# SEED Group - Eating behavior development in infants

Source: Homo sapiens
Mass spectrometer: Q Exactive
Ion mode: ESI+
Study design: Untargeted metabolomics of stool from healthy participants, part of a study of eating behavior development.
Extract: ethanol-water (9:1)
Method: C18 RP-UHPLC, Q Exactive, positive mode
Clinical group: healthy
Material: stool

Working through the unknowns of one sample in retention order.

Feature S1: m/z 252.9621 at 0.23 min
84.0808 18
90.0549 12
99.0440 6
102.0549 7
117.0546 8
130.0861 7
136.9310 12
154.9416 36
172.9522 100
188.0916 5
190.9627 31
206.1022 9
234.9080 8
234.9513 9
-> Reads as inorganic or metal-containing ion. A better scan would help confirm this.

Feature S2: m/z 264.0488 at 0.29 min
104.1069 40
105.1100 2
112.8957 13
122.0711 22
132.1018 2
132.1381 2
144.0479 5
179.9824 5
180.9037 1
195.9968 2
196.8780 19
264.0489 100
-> Not annotated.

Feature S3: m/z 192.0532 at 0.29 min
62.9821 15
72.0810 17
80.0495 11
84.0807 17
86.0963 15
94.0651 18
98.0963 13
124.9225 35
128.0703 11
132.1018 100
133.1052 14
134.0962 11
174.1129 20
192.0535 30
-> Ion formula C7H11KN3O+; adduct and structure open. This ion alone may not settle the call.

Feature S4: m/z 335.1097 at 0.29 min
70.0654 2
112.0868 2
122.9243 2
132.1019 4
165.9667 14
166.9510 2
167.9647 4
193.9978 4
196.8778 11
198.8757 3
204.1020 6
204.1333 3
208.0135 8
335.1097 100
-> Small ions: 112.0868 C5H10N3+, 70.0654 C4H8N+.

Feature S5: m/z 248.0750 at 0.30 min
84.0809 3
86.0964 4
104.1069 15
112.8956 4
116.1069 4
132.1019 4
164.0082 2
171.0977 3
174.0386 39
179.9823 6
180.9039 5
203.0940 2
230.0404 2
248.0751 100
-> Tentatively Acyclovir, Nc1nc(O)c2ncn(COCCO)c2n1 (C8H11N5O3, [M+Na]+). Likely class: Imidazopyrimidines. A better scan would help confirm this.
Structure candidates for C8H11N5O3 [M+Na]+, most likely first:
Acyclovir, Nc1nc(O)c2ncn(COCCO)c2n1: 60%
2-amino-7-(2-hydroxyethoxymethyl)-1H-purin-6-one, Nc1nc2ncn(COCCO)c2c(=O)[nH]1: 3%
other: 37%
Peak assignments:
248.0751 C8H11N5NaO3+ precursor
174.0386 C5H5N5NaO+
84.0809 C5H10N+

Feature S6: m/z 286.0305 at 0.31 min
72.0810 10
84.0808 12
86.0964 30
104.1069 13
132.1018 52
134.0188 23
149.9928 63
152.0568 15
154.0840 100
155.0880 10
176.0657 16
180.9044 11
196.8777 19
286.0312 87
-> Small ions: 84.0808 C5H10N+, 72.0810 C4H10N+.

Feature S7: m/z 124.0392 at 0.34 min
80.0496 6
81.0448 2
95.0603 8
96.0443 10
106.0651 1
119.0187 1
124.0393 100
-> Tentatively nicotinic acid, O=C(O)c1cccnc1 (C6H5NO2, [M+H]+). Likely class: Pyridines and derivatives.
Structure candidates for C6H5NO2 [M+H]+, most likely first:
nicotinic acid, O=C(O)c1cccnc1: 66%
Isonicotinic acid, O=C(O)c1ccncc1: 16%
1H-azepine-2,5-dione, O=c1cc[nH]c(=O)cc1: 3%
other: 15%
Peak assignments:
124.0393 C6H6NO2+ precursor
96.0443 C5H6NO+
80.0496 C5H6N+

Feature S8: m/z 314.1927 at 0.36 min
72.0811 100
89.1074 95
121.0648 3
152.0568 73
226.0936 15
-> Small ions: 89.1074 C4H13N2+, 72.0811 C4H10N+.

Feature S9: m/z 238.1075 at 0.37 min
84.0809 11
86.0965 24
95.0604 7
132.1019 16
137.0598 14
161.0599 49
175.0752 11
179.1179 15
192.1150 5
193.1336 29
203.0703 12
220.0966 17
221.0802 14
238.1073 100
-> C12H16NO4+; most likely C12H15NO4 as [M+H]+. No structure assigned.
Structure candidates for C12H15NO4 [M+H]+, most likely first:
O=C(O)CCC1NCCc2cc(O)c(O)cc21 (in silico): 14%
other: 86%
Peak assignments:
238.1073 C12H16NO4+ precursor
221.0802 C12H13O4+
220.0966 C12H14NO3+
203.0703 C12H11O3+
175.0752 C11H11O2+
161.0599 C10H9O2+
137.0598 C8H9O2+
86.0965 C5H12N+
84.0809 C5H10N+

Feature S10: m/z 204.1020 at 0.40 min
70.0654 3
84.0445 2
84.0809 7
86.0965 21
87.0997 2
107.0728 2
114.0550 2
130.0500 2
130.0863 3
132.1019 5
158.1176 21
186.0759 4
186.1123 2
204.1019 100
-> Ion formula probably C12H14NO2+. A better scan would help confirm this.

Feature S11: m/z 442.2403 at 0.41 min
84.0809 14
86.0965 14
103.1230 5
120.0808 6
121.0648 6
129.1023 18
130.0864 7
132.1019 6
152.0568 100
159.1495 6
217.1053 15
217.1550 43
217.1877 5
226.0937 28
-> Small ions: 159.1495 C8H19N2O+, 130.0864 C6H12NO2+, 120.0808 C8H10N+, 103.1230 C5H15N2+, 86.0965 C5H12N+, 84.0809 C5H10N+.

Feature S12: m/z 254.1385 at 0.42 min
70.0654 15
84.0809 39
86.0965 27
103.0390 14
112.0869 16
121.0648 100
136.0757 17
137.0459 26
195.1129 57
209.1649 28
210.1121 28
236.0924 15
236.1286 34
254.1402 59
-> Ion formula probably C13H20NO4+.
Peak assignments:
254.1402 C13H20NO4+ precursor
236.1286 C13H18NO3+
210.1121 C11H16NO3+
136.0757 C8H10NO+
121.0648 C8H9O+
103.0390 C4H7O3+
86.0965 C5H12N+
84.0809 C5H10N+
70.0654 C4H8N+

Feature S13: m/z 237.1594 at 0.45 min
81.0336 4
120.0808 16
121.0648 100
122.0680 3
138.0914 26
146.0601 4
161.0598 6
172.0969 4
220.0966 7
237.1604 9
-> C13H21N2O2+; most likely C13H20N2O2 as [M+H]+. No structure assigned.
Structure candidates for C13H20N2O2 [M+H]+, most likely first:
5-amino-N-[2-(4-hydroxyphenyl)ethyl]pentanamide, NCCCCC(=O)NCCc1ccc(O)cc1: 45%
other: 55%
Peak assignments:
237.1604 C13H21N2O2+ precursor
138.0914 C8H12NO+
121.0648 C8H9O+
120.0808 C8H10N+
81.0336 C5H5O+

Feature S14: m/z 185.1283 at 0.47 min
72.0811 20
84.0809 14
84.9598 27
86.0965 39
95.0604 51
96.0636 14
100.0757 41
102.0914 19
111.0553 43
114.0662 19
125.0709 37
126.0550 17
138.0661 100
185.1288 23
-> Ion formula C9H17N2O2+; adduct and structure open.
Structure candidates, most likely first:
pyrithyldione, CCC1(CC)C(=O)C=CN=C1O as [M+NH4]+: 26%
1-(2-amino-2-methylpropanoyl)pyrrolidine-2-carbaldehyde, CC(C)(N)C(=O)N1CCCC1C=O as [M+H]+: 6%
other: 68%
Peak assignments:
185.1288 C9H17N2O2+ precursor
126.0550 C6H8NO2+
125.0709 C6H9N2O+
111.0553 C5H7N2O+
102.0914 C5H12NO+
100.0757 C5H10NO+
95.0604 C5H7N2+
86.0965 C5H12N+
84.0809 C5H10N+
72.0811 C4H10N+

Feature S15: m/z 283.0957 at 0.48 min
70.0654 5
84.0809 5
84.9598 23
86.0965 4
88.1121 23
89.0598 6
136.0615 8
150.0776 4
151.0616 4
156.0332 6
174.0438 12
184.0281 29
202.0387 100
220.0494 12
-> Reads as calcium adduct ion (CaC11H19N2O4+).

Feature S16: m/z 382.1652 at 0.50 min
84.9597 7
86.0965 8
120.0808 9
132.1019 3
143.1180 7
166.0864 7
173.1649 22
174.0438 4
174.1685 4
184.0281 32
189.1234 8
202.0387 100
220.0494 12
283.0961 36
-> Small ions: 120.0808 C8H10N+, 86.0965 C5H12N+.

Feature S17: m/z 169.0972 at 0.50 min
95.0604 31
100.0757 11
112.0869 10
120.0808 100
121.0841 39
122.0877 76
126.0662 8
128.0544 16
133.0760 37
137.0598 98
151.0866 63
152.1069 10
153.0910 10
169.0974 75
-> C8H13N2O2+; most likely C8H12N2O2 as [M+H]+. No structure assigned.

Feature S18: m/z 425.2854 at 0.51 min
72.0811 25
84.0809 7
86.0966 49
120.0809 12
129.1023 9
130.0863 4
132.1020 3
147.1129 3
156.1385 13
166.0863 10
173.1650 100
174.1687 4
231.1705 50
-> Tentative formulas, best first: C19H41N2O8+ (score 0.19, explains 92%). Small ions: 156.1385 C9H18NO+, 120.0809 C8H10N+, 86.0966 C5H12N+, 84.0809 C5H10N+, 72.0811 C4H10N+. Possible markers: 86.0966 (leucine or isoleucine immonium).

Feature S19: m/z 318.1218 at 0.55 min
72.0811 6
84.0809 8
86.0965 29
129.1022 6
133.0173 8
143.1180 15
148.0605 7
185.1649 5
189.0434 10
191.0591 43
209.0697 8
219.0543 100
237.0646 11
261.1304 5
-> Reads as metal adduct ion.

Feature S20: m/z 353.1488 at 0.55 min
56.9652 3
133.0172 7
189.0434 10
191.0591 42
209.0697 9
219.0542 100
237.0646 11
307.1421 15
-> Tentative formulas, best first: C12H25N4O6S+ (score 0.20, explains 97%).

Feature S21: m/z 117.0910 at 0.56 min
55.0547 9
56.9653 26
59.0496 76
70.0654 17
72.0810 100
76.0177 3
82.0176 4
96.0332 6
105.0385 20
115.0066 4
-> Possibly a dimer of the ion at 59.0496. Small ions: 72.0810 C4H10N+, 70.0654 C4H8N+, 59.0496 C3H7O+, 55.0547 C4H7+. Possible markers: 70.0654 (proline immonium).

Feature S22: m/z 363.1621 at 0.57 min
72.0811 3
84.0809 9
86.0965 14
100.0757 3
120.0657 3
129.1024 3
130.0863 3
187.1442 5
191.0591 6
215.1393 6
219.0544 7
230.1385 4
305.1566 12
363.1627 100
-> Small ions: 120.0657 C4H10NO3+, 86.0965 C5H12N+, 84.0809 C5H10N+, 72.0811 C4H10N+. Possible markers: 86.0965 (leucine or isoleucine immonium), 84.0809 (lysine or pipecolate immonium).

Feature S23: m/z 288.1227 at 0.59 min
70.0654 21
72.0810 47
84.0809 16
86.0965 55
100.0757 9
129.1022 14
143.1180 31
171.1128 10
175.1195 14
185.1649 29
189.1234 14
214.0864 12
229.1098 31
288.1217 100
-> Small ions: 86.0965 C5H12N+, 84.0809 C5H10N+, 72.0810 C4H10N+, 70.0654 C4H8N+. Possible markers: 86.0965 (leucine or isoleucine immonium), 84.0809 (lysine or pipecolate immonium), 70.0654 (proline immonium).

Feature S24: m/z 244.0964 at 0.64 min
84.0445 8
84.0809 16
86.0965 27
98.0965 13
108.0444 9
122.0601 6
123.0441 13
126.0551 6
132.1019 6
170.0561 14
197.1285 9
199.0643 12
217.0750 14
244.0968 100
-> Ion formula probably C14H14NO3+. This spectrum alone may not be enough to confirm it.

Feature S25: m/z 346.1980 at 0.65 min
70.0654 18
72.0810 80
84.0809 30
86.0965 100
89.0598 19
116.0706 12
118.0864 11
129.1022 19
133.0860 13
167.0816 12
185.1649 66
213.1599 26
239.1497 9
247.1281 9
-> C15H28N3O6+; most likely C15H27N3O6 as [M+H]+. No structure assigned. A better scan would help confirm this.
Structure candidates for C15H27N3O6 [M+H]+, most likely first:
Glu-Val-Val, CC(C)C(NC(=O)C(NC(=O)C(N)CCC(=O)O)C(C)C)C(=O)O: 43%
Leu-Asp-Val, CC(C)CC(N)C(=O)NC(CC(=O)O)C(=O)NC(C(=O)O)C(C)C: 5%
Asp-Leu-Val, CC(C)CC(NC(=O)C(N)CC(=O)O)C(=O)NC(C(=O)O)C(C)C: 4%
other: 48%
Peak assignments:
247.1281 C10H19N2O5+
239.1497 C10H23O6+
213.1599 C11H21N2O2+
185.1649 C10H21N2O+
167.0816 C8H11N2O2+
133.0860 C6H13O3+
129.1022 C6H13N2O+
118.0864 C5H12NO2+
116.0706 C5H10NO2+
89.0598 C4H9O2+
86.0965 C5H12N+
84.0809 C5H10N+
72.0810 C4H10N+
70.0654 C4H8N+

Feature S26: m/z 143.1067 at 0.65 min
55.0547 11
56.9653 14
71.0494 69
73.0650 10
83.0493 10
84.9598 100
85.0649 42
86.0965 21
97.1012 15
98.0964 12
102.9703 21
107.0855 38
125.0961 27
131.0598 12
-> Neutral losses: H2O to 125.0961, 2 H2O to 107.0855, CH2O2 to 97.1012. Small ions: 98.0964 C6H12N+, 97.1012 C7H13+, 86.0965 C5H12N+, 83.0493 C5H7O+, 73.0650 C4H9O+, 71.0494 C4H7O+, 55.0547 C4H7+. Possible markers: 86.0965 (leucine or isoleucine immonium).

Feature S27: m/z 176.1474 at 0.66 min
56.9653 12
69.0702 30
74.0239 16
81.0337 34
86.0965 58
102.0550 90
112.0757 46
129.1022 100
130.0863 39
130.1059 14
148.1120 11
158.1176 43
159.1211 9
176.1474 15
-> Ion formula C8H19N2O2+; adduct and structure open. What was isolated is the M+1 isotope of that ion.

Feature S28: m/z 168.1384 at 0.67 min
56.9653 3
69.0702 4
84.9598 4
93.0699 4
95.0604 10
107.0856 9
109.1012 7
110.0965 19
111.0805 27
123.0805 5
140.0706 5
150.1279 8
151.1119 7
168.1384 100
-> C10H18NO+; most likely C10H17NO as [M+H]+. No structure assigned.
Peak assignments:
168.1384 C10H18NO+ precursor
151.1119 C10H15O+
150.1279 C10H16N+
123.0805 C8H11O+
111.0805 C7H11O+
110.0965 C7H12N+
109.1012 C8H13+
107.0856 C8H11+
93.0699 C7H9+
69.0702 C5H9+

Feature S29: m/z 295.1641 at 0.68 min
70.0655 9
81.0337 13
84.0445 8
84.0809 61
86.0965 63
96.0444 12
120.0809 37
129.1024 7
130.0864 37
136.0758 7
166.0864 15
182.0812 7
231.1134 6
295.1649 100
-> C15H23N2O4+; most likely C15H22N2O4 as [M+H]+. No structure assigned.
Structure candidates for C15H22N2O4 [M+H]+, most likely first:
NCCCCC(NC(Cc1ccccc1)C(=O)O)C(=O)O: 10%
2-(6-aminohexanoylamino)-3-(4-hydroxyphenyl)propanoic acid, NCCCCCC(=O)NC(Cc1ccc(O)cc1)C(=O)O: 8%
NCCCCC(NC(=O)CCc1ccc(O)cc1)C(=O)O (in silico): 3%
other: 79%
Peak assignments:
295.1649 C15H23N2O4+ precursor
231.1134 C13H15N2O2+
182.0812 C9H12NO3+
166.0864 C9H12NO2+
136.0758 C8H10NO+
130.0864 C6H12NO2+
129.1024 C6H13N2O+
120.0809 C8H10N+
96.0444 C5H6NO+
86.0965 C5H12N+
84.0809 C5H10N+
84.0445 C4H6NO+
81.0337 C5H5O+
70.0655 C4H8N+
